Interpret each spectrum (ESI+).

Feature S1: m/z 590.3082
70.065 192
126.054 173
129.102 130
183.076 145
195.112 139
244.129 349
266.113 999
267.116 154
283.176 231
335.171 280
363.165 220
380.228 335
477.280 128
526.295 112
Precursor loses CH2O2 + H2O to 526.295. Low-mass fragments fit 70.065 C4H8N+. Possible markers: 70.065 (proline immonium). tR 169 s.

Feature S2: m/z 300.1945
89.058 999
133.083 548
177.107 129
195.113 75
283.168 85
Tentative composition C14H26N3O4+. This scan alone may not settle the call. Confidence 0.69. tR 159 s.
Peak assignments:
  195.113: C10H15N2O2+
  283.168: C14H23N2O4+ (NH3 lost)

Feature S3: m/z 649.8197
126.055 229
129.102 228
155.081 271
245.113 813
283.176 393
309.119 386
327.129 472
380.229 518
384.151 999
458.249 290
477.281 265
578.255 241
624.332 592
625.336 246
No confident match or formula. tR 168 s.

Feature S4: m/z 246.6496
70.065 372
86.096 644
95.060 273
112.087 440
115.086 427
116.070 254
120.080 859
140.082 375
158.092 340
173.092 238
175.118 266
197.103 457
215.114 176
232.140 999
Unassigned. tR 161 s.

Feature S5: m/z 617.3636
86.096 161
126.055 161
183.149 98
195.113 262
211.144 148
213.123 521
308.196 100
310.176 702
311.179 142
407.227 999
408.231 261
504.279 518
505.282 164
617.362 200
Low-mass fragments fit 86.096 C5H12N+. Possible markers: 86.096 (leucine or isoleucine immonium). tR 178 s.

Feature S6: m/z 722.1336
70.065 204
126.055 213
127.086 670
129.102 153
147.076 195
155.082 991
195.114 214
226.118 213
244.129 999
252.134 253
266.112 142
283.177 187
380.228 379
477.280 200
Low-mass fragments fit 70.065 C4H8N+. Possible markers: 70.065 (proline immonium). tR 167 s.

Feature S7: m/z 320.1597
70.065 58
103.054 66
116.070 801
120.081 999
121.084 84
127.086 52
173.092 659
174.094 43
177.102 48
Tentatively Phe-Gly-Pro, NC(Cc1ccccc1)C(=O)NCC(=O)N1CCCC1C(=O)O or a related isomer (C16H21N3O4, [M+H]+). This scan alone may not settle the call. Confidence 0.53. tR 162 s.
Peak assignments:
  70.065: C4H8N+
  103.054: C8H7+
  116.070: C5H10NO2+
  120.081: C8H10N+
  127.086: C6H11N2O+
  173.092: C7H13N2O3+
  177.102: C10H13N2O+
Structure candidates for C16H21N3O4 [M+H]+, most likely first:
  Phe-Gly-Pro, NC(Cc1ccccc1)C(=O)NCC(=O)N1CCCC1C(=O)O (0.53)
  something else (0.47)

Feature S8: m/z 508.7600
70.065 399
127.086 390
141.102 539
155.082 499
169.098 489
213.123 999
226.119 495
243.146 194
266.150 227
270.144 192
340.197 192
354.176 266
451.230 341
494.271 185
Low-mass fragments fit 70.065 C4H8N+. Possible markers: 70.065 (proline immonium). tR 166 s.

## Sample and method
Organism or sample type: Homo sapiens
MS platform: maXis
Preparation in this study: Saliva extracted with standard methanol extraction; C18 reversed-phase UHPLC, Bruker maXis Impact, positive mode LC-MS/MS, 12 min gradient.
Material: saliva
Method: Vials
Time: time point 9
Extract: methanol
Treatment: after tooth brushing
Study: SEED - Saliva Metabolomics
